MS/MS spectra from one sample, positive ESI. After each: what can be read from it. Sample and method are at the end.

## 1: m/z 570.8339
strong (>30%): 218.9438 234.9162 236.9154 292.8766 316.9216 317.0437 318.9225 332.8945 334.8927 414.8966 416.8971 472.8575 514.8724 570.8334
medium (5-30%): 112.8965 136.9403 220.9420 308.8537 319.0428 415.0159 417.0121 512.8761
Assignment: Reads as inorganic or metal-containing ion. Observed at 27 s.

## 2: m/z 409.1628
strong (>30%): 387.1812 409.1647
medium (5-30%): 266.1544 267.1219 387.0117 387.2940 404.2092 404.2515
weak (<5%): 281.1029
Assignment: Ion formula probably C22H26NaO6+. Another ion of the same compound would help confirm this. Some main peaks are unassigned, so the spectrum may be mixed. Observed at 35 s.

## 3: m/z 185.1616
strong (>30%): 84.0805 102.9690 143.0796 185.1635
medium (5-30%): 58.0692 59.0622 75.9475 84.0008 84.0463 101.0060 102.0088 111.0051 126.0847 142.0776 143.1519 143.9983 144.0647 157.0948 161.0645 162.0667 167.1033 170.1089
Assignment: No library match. No confident formula. Neutral losses: C2H2O to 143.1519. Observed at 10 s.

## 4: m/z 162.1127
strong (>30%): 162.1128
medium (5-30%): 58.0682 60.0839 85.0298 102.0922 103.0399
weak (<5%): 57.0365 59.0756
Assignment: Composition C7H16NO3+; not identified further. A better scan would help confirm this. Observed at 22 s.

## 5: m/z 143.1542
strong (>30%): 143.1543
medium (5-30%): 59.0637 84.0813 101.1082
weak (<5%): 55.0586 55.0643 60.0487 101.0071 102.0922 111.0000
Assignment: C8H19N2+; most likely C8H18N2 as [M+H]+. No structure assigned. Observed at 42 s.

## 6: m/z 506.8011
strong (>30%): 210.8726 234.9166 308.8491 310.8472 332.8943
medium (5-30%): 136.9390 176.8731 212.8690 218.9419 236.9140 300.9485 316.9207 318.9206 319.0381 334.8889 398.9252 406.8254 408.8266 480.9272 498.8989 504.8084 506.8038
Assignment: Reads as inorganic or metal-containing ion. Observed at 27 s.

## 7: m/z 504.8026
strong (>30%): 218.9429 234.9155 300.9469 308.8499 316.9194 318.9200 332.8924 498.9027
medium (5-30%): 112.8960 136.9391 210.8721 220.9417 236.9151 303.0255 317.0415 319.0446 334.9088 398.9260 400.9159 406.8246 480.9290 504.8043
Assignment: Reads as inorganic or metal-containing ion. Observed at 27 s.

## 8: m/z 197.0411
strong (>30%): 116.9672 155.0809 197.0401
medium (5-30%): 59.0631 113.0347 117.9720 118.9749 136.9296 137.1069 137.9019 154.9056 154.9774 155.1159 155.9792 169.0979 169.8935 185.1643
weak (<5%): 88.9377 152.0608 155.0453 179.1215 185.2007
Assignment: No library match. No confident formula. Observed at 11 s.

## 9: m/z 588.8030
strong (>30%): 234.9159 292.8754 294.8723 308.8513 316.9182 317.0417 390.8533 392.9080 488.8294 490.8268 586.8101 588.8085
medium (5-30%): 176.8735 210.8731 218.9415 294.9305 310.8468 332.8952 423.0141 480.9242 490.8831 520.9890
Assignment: Reads as inorganic or metal-containing ion. Observed at 28 s.

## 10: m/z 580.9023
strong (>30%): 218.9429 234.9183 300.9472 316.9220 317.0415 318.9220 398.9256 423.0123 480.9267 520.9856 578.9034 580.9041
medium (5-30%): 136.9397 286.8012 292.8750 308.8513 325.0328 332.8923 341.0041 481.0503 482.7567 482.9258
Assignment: Reads as inorganic or metal-containing ion. Observed at 28 s.

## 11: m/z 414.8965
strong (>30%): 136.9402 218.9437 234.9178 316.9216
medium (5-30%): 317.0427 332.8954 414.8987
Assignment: Reads as inorganic or metal-containing ion. Observed at 25 s.

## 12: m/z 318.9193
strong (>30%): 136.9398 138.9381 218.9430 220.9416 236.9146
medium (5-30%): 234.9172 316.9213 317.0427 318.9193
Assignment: Reads as inorganic or metal-containing ion. Observed at 25 s.

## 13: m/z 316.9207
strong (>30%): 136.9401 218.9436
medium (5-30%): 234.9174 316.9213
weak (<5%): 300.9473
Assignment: Probably not a sample metabolite as such: salt cluster ion, C4H9O8PNaK2+. Observed at 25 s.

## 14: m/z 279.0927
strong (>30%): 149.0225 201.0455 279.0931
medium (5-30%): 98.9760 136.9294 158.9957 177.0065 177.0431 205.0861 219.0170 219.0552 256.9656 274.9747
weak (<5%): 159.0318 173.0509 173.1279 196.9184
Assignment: Composition C18H16OP+; not identified further. Some main peaks are unassigned, so the spectrum may be mixed. Observed at 14 s.

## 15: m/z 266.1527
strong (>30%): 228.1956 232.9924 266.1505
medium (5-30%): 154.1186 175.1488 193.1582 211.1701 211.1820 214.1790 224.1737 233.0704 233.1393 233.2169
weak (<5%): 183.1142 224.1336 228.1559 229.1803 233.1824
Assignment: Composition C13H25KNO2+; not identified further. Another ion of the same compound would help confirm this. Some main peaks are unassigned, so the spectrum may be mixed. Observed at 35 s.

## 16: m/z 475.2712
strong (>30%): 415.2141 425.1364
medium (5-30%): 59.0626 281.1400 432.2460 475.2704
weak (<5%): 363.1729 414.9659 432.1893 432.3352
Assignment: Ion formula probably C28H35N4O3+. Observed at 41 s.
Assigned peaks: m/z 475.2704 C28H35N4O3+ (precursor); m/z 415.2141 C25H27N4O2+ loss of C3H8O; m/z 281.1400 C16H17N4O+
Possible structures for C28H34N4O3 [M+H]+ (probability): CC(C)OC1CCC(C(=O)N2Cc3cccnc3Nc3ccc(C4=CCN(C)C(=O)C4)cc32)CC1 (0.09); CC(C)OC1CCC(C(=O)N2Cc3cccnc3Nc3ccc(C4(C#N)CCOCC4)cc32)CC1 (0.05); other (0.86)

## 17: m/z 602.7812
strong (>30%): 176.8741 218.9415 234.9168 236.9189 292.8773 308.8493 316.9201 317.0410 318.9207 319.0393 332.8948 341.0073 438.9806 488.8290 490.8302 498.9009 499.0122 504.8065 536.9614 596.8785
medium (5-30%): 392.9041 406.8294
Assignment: Reads as inorganic or metal-containing ion. Observed at 28 s.

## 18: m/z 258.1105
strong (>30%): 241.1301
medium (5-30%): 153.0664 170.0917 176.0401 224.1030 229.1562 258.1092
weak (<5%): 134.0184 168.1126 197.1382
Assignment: Composition C8H21NO6P+; not identified further. A better scan would help confirm this. Some main peaks are unassigned, so the spectrum may be mixed. Observed at 23 s.

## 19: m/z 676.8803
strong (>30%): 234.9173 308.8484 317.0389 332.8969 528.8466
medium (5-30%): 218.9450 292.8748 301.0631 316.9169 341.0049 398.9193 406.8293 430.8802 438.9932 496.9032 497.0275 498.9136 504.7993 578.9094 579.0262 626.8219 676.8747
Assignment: Reads as inorganic or metal-containing ion. Observed at 29 s.

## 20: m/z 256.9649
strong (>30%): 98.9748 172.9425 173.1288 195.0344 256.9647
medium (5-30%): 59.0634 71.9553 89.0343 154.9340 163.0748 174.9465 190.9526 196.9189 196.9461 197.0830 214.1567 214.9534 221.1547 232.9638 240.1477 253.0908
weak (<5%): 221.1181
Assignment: Reads as inorganic or metal-containing ion. A better scan would help confirm this. Observed at 13 s.

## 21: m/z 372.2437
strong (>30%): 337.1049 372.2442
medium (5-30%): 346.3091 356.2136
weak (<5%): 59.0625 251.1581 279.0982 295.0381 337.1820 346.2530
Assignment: Ion formula probably C25H30N3+. Observed at 40 s.

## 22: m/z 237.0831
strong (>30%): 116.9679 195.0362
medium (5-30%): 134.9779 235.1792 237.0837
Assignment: Probably not a sample metabolite as such: calcium adduct ion, CaC8H21O3S+. Observed at 42 s.

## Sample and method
Species: Rattus norvegicus
Preparation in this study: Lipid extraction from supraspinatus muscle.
This injection: time: 30 days after surgery; health: rotator cuff tear; setting: right shoulder; material: supraspinatus muscle
Dataset: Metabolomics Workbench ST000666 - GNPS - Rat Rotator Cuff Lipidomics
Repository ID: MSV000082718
